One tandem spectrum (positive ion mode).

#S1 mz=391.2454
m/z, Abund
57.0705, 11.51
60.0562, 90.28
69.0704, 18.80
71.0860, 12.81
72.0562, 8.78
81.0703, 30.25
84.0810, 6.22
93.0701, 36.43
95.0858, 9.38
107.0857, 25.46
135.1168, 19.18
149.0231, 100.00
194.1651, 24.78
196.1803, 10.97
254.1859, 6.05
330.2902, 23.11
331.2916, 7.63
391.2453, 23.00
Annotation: Small ions: 135.1168 C10H15+, 107.0857 C8H11+, 95.0858 C7H11+, 93.0701 C7H9+, 84.0810 C5H10N+, 81.0703 C6H9+, 71.0860 C5H11+, 69.0704 C5H9+, 57.0705 C4H9+. Observed at 298 s.

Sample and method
Organism or sample type: Euphorbiaceae
Instrument: Q-Exactive Plus
Study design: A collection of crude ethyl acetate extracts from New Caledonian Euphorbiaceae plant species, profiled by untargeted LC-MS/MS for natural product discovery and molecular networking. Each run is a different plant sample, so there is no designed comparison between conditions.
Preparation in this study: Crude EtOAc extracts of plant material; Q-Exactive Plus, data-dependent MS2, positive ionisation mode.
Material: plant crude extract
Setting: New Caledonia
Method: Q-Exactive Plus, ddMS2, positive mode
Extract: ethyl acetate
Dataset: New Caledonian Euphorbiaceae part1
MassIVE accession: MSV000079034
